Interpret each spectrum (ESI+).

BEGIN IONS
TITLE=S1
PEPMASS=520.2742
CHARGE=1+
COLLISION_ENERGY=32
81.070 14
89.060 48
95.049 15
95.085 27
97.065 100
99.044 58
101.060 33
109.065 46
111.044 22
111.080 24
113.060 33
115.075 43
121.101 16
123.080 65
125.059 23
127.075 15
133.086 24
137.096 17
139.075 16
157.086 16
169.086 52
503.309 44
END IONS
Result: Fragments with one fitting formula: 95.085 C7H11+, 89.060 C4H9O2+, 81.070 C6H9+. Often a marker: 89.060 (polyethylene glycol unit); isomers are possible. No confident formula. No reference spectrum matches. Eluted at 92 s.

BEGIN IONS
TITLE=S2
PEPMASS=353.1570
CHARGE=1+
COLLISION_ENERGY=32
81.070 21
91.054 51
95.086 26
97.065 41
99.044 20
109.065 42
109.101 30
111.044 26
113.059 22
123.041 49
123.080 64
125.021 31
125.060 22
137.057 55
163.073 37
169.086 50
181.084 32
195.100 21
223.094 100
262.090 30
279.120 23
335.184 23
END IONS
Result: Fragments with one fitting formula: 109.101 C8H13+, 95.086 C7H11+, 91.054 C7H7+, 81.070 C6H9+. Often a marker: 91.054 (benzyl or tropylium); isomers are possible. No confident formula. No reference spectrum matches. The spectrum may be mixed. Eluted at 95 s.

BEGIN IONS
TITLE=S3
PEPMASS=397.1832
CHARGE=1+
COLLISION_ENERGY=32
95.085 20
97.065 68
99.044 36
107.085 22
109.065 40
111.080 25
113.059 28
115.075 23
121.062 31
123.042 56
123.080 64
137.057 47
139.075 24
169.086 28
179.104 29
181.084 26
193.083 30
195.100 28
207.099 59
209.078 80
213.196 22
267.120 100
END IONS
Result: Fragments with one fitting formula: 107.085 C8H11+, 95.085 C7H11+. Candidate ion formulas, none certain: C18H30NaO8+ (100% of fragment height). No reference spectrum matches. Eluted at 95 s.

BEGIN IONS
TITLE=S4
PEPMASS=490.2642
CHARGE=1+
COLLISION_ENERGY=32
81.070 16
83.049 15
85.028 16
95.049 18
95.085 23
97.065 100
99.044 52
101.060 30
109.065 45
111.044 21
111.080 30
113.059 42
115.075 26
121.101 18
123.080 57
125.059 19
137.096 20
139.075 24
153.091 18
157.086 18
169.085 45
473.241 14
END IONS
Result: Best ion formula, uncertain: C23H40NO10+. Eluted at 95 s.
Peaks:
- m/z 169.085 C9H13O3+
- m/z 157.086 C8H13O3+
- m/z 153.091 C9H13O2+
- m/z 139.075 C8H11O2+
- m/z 137.096 C9H13O+
- m/z 125.059 C7H9O2+
- m/z 115.075 C6H11O2+
- m/z 113.059 C6H9O2+
- m/z 111.080 C7H11O+
- m/z 111.044 C6H7O2+
- m/z 109.065 C7H9O+
- m/z 101.060 C5H9O2+
- m/z 99.044 C5H7O2+
- m/z 97.065 C6H9O+
- m/z 95.085 C7H11+
- m/z 95.049 C6H7O+
- m/z 85.028 C4H5O2+
- m/z 83.049 C5H7O+
- m/z 81.070 C6H9+

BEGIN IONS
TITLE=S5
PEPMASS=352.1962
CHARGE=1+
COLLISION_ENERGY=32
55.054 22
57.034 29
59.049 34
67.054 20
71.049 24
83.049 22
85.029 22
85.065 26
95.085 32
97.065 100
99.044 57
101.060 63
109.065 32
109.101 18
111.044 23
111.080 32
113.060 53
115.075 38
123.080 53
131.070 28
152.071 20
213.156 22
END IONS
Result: Ion C15H30NO8+, likely [M+NH4]+ of C15H26O8; structure open. Eluted at 93 s.
Peaks:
- m/z 152.071 C8H10NO2+
- m/z 131.070 C6H11O3+
- m/z 115.075 C6H11O2+
- m/z 113.060 C6H9O2+
- m/z 111.080 C7H11O+
- m/z 111.044 C6H7O2+
- m/z 109.101 C8H13+
- m/z 109.065 C7H9O+
- m/z 101.060 C5H9O2+
- m/z 99.044 C5H7O2+
- m/z 97.065 C6H9O+
- m/z 95.085 C7H11+
- m/z 85.065 C5H9O+
- m/z 85.029 C4H5O2+
- m/z 83.049 C5H7O+
- m/z 71.049 C4H7O+
- m/z 67.054 C5H7+
- m/z 59.049 C3H7O+
- m/z 57.034 C3H5O+
- m/z 55.054 C4H7+

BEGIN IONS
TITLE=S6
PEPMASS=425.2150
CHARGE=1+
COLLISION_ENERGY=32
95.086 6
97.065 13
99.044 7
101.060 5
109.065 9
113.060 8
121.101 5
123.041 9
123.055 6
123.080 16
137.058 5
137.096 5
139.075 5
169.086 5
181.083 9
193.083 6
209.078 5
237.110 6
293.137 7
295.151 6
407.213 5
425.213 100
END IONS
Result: Ion C20H34NaO8+, likely [M+Na]+ of C20H34O8; structure open. This scan alone may not settle the call. The spectrum may be mixed. Eluted at 93 s.
Peaks:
- m/z 425.213 C20H34NaO8+ precursor
- m/z 295.151 C14H24NaO5+
- m/z 293.137 C14H22NaO5+
- m/z 237.110 C11H18NaO4+
- m/z 209.078 C9H14NaO4+
- m/z 193.083 C9H14NaO3+
- m/z 181.083 C8H14NaO3+
- m/z 169.086 C9H13O3+
- m/z 139.075 C8H11O2+
- m/z 137.096 C9H13O+
- m/z 137.058 C6H10NaO2+
- m/z 123.041 C5H8NaO2+
- m/z 113.060 C6H9O2+
- m/z 109.065 C7H9O+
- m/z 101.060 C5H9O2+
- m/z 99.044 C5H7O2+
- m/z 97.065 C6H9O+
- m/z 95.086 C7H11+

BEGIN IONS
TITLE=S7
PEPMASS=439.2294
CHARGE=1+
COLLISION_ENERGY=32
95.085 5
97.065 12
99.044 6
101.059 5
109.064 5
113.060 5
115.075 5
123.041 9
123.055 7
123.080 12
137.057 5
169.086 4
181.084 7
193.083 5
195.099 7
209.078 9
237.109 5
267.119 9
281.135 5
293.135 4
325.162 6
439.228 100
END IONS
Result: Best ion formula, uncertain: C21H36NaO8+. This scan alone may not settle the call. The spectrum may be mixed. Eluted at 92 s.
Peaks:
- m/z 439.228 C21H36NaO8+ precursor
- m/z 293.135 C14H22NaO5+
- m/z 281.135 C13H22NaO5+
- m/z 267.119 C12H20NaO5+
- m/z 237.109 C11H18NaO4+
- m/z 209.078 C9H14NaO4+
- m/z 195.099 C9H16NaO3+
- m/z 193.083 C9H14NaO3+
- m/z 181.084 C8H14NaO3+
- m/z 169.086 C9H13O3+
- m/z 137.057 C6H10NaO2+
- m/z 123.041 C5H8NaO2+
- m/z 115.075 C6H11O2+
- m/z 113.060 C6H9O2+
- m/z 109.064 C7H9O+
- m/z 101.059 C5H9O2+
- m/z 99.044 C5H7O2+
- m/z 97.065 C6H9O+
- m/z 95.085 C7H11+

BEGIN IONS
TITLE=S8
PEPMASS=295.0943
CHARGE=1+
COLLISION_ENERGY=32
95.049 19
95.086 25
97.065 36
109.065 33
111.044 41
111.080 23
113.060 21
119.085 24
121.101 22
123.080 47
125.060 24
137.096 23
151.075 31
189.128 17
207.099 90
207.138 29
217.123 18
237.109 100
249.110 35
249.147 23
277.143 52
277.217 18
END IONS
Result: Ion C13H20KO5+, likely [M+K]+ of C13H20O5; structure open. Another ion of the same compound would help confirm this. The spectrum may be mixed. Eluted at 88 s.
Peaks:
- m/z 151.075 C9H11O2+
- m/z 137.096 C9H13O+
- m/z 125.060 C7H9O2+
- m/z 119.085 C9H11+
- m/z 113.060 C6H9O2+
- m/z 111.080 C7H11O+
- m/z 111.044 C6H7O2+
- m/z 109.065 C7H9O+
- m/z 97.065 C6H9O+
- m/z 95.086 C7H11+
- m/z 95.049 C6H7O+

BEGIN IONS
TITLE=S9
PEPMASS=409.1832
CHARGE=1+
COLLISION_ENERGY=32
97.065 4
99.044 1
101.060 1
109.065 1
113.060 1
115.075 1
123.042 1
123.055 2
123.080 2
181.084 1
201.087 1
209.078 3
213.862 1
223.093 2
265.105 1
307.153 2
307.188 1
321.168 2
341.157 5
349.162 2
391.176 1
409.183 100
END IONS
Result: Best ion formula, uncertain: C19H30NaO8+. Eluted at 87 s.
Peaks:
- m/z 409.183 C19H30NaO8+ precursor
- m/z 349.162 C17H26NaO6+ loss of C2H4O2
- m/z 223.093 C10H16NaO4+
- m/z 209.078 C9H14NaO4+
- m/z 181.084 C8H14NaO3+
- m/z 123.042 C5H8NaO2+
- m/z 115.075 C6H11O2+
- m/z 113.060 C6H9O2+
- m/z 109.065 C7H9O+
- m/z 101.060 C5H9O2+
- m/z 99.044 C5H7O2+
- m/z 97.065 C6H9O+

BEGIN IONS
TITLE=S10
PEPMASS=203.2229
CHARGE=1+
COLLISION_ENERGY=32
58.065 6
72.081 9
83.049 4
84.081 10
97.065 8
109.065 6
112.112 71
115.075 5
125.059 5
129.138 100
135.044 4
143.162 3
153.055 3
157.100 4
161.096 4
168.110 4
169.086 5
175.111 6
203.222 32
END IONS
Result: Tentatively Spermine, NCCCNCCCCNCCCN (C10H26N4, [M+H]+). Likely class: Organonitrogen compounds. This scan alone may not settle the call. Eluted at 92 s.
Ranked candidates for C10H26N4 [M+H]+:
- Spermine, NCCCNCCCCNCCCN 0.51
- other 0.49
Peaks:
- m/z 203.222 C10H27N4+ precursor
- m/z 129.138 C7H17N2+ loss of C3H10N2
- m/z 84.081 C5H10N+
- m/z 72.081 C4H10N+
- m/z 58.065 C3H8N+

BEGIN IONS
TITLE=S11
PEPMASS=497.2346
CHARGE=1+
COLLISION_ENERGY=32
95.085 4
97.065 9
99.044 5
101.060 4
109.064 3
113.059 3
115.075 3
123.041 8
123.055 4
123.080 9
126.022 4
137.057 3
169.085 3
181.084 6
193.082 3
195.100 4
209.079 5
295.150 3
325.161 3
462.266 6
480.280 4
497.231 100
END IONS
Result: Fragments with one fitting formula: 101.060 C5H9O2+, 95.085 C7H11+. No confident formula. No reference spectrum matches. The spectrum may be mixed. Eluted at 93 s.

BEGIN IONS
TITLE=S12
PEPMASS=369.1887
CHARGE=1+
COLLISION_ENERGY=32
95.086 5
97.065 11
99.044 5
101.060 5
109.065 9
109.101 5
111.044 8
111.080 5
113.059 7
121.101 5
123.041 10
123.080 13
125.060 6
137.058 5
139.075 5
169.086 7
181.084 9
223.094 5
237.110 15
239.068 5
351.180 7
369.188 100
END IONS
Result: Best ion formula, uncertain: C17H30NaO7+. This spectrum alone may not be enough to confirm it. The spectrum may be mixed. Eluted at 91 s.
Peaks:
- m/z 369.188 C17H30NaO7+ precursor
- m/z 237.110 C11H18NaO4+
- m/z 223.094 C10H16NaO4+
- m/z 181.084 C8H14NaO3+
- m/z 169.086 C9H13O3+
- m/z 139.075 C8H11O2+
- m/z 137.058 C6H10NaO2+
- m/z 125.060 C7H9O2+
- m/z 123.041 C5H8NaO2+
- m/z 113.059 C6H9O2+
- m/z 111.080 C7H11O+
- m/z 111.044 C6H7O2+
- m/z 109.101 C8H13+
- m/z 109.065 C7H9O+
- m/z 101.060 C5H9O2+
- m/z 99.044 C5H7O2+
- m/z 97.065 C6H9O+
- m/z 95.086 C7H11+

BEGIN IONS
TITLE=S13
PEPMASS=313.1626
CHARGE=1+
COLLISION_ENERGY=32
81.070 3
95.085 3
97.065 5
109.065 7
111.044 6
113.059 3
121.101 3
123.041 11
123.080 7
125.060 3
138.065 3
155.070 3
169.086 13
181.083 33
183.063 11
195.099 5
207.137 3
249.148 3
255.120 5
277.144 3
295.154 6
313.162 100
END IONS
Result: Ion C14H26NaO6+, likely [M+Na]+ of C14H26O6; structure open. Eluted at 89 s.
Peaks:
- m/z 313.162 C14H26NaO6+ precursor
- m/z 255.120 C11H20NaO5+ loss of C3H6O
- m/z 207.137 C13H19O2+
- m/z 195.099 C9H16NaO3+
- m/z 183.063 C7H12NaO4+
- m/z 181.083 C8H14NaO3+
- m/z 169.086 C9H13O3+
- m/z 155.070 C8H11O3+
- m/z 125.060 C7H9O2+
- m/z 123.041 C5H8NaO2+
- m/z 113.059 C6H9O2+
- m/z 111.044 C6H7O2+
- m/z 109.065 C7H9O+
- m/z 97.065 C6H9O+
- m/z 95.085 C7H11+
- m/z 81.070 C6H9+

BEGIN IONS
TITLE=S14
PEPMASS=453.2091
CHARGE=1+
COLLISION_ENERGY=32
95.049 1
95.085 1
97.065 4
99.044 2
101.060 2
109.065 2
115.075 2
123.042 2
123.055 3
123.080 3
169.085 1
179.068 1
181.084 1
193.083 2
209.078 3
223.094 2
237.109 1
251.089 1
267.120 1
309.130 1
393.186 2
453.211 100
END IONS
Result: Best ion formula, uncertain: C21H34NaO9+. Eluted at 88 s.
Ranked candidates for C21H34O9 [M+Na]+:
- C=CCOC1OC(C)C(OC(C)=O)C(OC2OC(C)C(C)C3OC(C)(C)OC23)C1O 0.15
- other 0.85
Peaks:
- m/z 453.211 C21H34NaO9+ precursor
- m/z 393.186 C19H30NaO7+ loss of C2H4O2
- m/z 309.130 C14H22NaO6+
- m/z 267.120 C12H20NaO5+
- m/z 251.089 C11H16NaO5+
- m/z 237.109 C11H18NaO4+
- m/z 223.094 C10H16NaO4+
- m/z 209.078 C9H14NaO4+
- m/z 193.083 C9H14NaO3+
- m/z 181.084 C8H14NaO3+
- m/z 179.068 C8H12NaO3+
- m/z 169.085 C9H13O3+
- m/z 123.042 C5H8NaO2+
- m/z 115.075 C6H11O2+
- m/z 109.065 C7H9O+
- m/z 101.060 C5H9O2+
- m/z 99.044 C5H7O2+
- m/z 97.065 C6H9O+
- m/z 95.085 C7H11+
- m/z 95.049 C6H7O+

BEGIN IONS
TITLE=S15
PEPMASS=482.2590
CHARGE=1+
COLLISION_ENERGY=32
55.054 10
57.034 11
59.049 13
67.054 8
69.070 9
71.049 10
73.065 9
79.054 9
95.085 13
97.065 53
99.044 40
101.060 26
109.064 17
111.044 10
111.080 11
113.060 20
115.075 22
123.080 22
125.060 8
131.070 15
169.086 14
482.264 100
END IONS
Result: Fragments with one fitting formula: 95.085 C7H11+, 79.054 C6H7+, 69.070 C5H9+, 67.054 C5H7+, 59.049 C3H7O+, 57.034 C3H5O+, 55.054 C4H7+. Candidate ion formulas, none certain: C21H40NO11+ (100% of fragment height). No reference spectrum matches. Eluted at 96 s.

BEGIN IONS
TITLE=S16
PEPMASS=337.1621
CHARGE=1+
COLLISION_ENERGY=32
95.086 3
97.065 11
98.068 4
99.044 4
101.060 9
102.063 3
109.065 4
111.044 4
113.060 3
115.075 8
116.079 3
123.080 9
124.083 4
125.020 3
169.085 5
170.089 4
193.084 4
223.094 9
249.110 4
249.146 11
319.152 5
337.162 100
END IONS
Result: Best ion formula, uncertain: C16H26NaO6+. The spectrum may be mixed. Eluted at 91 s.
Peaks:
- m/z 337.162 C16H26NaO6+ precursor
- m/z 319.152 C16H24NaO5+ loss of H2O
- m/z 249.146 C13H22NaO3+ loss of C3H4O3
- m/z 249.110 C12H18NaO4+ loss of C4H8O2
- m/z 223.094 C10H16NaO4+
- m/z 193.084 C9H14NaO3+
- m/z 169.085 C9H13O3+
- m/z 125.020 C4H6NaO3+
- m/z 115.075 C6H11O2+
- m/z 113.060 C6H9O2+
- m/z 111.044 C6H7O2+
- m/z 109.065 C7H9O+
- m/z 101.060 C5H9O2+
- m/z 99.044 C5H7O2+
- m/z 97.065 C6H9O+
- m/z 95.086 C7H11+

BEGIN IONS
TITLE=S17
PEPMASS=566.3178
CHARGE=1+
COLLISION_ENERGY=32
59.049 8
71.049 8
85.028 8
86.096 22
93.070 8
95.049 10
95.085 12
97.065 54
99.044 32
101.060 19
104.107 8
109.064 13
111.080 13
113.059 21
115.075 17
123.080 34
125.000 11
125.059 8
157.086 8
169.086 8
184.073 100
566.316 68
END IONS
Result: Fragments with one fitting formula: 104.107 C5H14NO+, 95.085 C7H11+, 93.070 C7H9+, 86.096 C5H12N+, 85.028 C4H5O2+, 59.049 C3H7O+. No confident formula. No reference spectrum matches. Eluted at 94 s.

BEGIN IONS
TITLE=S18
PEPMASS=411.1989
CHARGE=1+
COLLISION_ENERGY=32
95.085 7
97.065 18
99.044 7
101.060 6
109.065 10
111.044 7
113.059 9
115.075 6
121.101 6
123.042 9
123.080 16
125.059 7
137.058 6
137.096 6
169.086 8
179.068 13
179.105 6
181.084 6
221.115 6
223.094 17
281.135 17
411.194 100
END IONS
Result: Fragments with one fitting formula: 99.044 C5H7O2+, 95.085 C7H11+. No confident formula. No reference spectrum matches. The spectrum may be mixed. Eluted at 96 s.

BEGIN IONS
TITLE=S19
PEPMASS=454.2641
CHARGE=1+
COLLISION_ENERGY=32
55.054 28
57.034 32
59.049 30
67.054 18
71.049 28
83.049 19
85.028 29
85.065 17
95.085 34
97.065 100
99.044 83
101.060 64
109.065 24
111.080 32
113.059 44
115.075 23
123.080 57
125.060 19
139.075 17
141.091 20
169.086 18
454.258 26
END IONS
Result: Ion C20H40NO10+, likely [M+NH4]+ of C20H36O10; structure open. Eluted at 92 s.
Peaks:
- m/z 169.086 C9H13O3+
- m/z 141.091 C8H13O2+
- m/z 139.075 C8H11O2+
- m/z 125.060 C7H9O2+
- m/z 115.075 C6H11O2+
- m/z 113.059 C6H9O2+
- m/z 111.080 C7H11O+
- m/z 109.065 C7H9O+
- m/z 101.060 C5H9O2+
- m/z 99.044 C5H7O2+
- m/z 97.065 C6H9O+
- m/z 95.085 C7H11+
- m/z 85.065 C5H9O+
- m/z 85.028 C4H5O2+
- m/z 83.049 C5H7O+
- m/z 71.049 C4H7O+
- m/z 67.054 C5H7+
- m/z 59.049 C3H7O+
- m/z 57.034 C3H5O+
- m/z 55.054 C4H7+

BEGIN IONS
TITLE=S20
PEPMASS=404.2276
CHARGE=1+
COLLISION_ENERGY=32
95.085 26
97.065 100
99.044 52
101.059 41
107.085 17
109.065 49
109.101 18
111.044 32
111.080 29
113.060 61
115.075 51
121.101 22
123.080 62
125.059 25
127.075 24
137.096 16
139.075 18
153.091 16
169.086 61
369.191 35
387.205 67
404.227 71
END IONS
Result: Ion C19H34NO8+, likely [M+NH4]+ of C19H30O8; structure open. Eluted at 95 s.
Peaks:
- m/z 404.227 C19H34NO8+ precursor
- m/z 369.191 C19H29O7+ loss of H2O + NH3
- m/z 169.086 C9H13O3+
- m/z 153.091 C9H13O2+
- m/z 139.075 C8H11O2+
- m/z 137.096 C9H13O+
- m/z 127.075 C7H11O2+
- m/z 125.059 C7H9O2+
- m/z 115.075 C6H11O2+
- m/z 113.060 C6H9O2+
- m/z 111.080 C7H11O+
- m/z 111.044 C6H7O2+
- m/z 109.101 C8H13+
- m/z 109.065 C7H9O+
- m/z 107.085 C8H11+
- m/z 101.059 C5H9O2+
- m/z 99.044 C5H7O2+
- m/z 97.065 C6H9O+
- m/z 95.085 C7H11+

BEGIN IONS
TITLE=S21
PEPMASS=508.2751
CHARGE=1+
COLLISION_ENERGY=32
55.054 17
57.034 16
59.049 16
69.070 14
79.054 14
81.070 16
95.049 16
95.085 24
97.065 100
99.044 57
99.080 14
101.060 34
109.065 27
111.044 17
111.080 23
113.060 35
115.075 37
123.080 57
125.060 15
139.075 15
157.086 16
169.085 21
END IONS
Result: Best ion formula, uncertain: C23H42NO11+. Eluted at 96 s.
Peaks:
- m/z 169.085 C9H13O3+
- m/z 157.086 C8H13O3+
- m/z 139.075 C8H11O2+
- m/z 125.060 C7H9O2+
- m/z 115.075 C6H11O2+
- m/z 113.060 C6H9O2+
- m/z 111.080 C7H11O+
- m/z 111.044 C6H7O2+
- m/z 109.065 C7H9O+
- m/z 101.060 C5H9O2+
- m/z 99.080 C6H11O+
- m/z 99.044 C5H7O2+
- m/z 97.065 C6H9O+
- m/z 95.085 C7H11+
- m/z 95.049 C6H7O+
- m/z 81.070 C6H9+
- m/z 79.054 C6H7+
- m/z 69.070 C5H9+
- m/z 59.049 C3H7O+
- m/z 57.034 C3H5O+
- m/z 55.054 C4H7+

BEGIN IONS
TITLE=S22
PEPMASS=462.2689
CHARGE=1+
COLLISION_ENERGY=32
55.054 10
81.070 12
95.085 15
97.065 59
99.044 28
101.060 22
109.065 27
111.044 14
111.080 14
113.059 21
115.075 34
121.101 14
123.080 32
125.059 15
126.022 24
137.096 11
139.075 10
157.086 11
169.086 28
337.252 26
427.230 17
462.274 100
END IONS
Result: Fragments with one fitting formula: 95.085 C7H11+, 81.070 C6H9+, 55.054 C4H7+. Candidate ion formulas, none certain: C26H40NO4S+ (100% of fragment height). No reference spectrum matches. The spectrum may be mixed. Eluted at 91 s.

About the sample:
Source: Mus musculus
Acquired on: Thermo Q Exactive HF hybrid Orbitrap
Run details: medium: standard chow diet; material: liver
Title: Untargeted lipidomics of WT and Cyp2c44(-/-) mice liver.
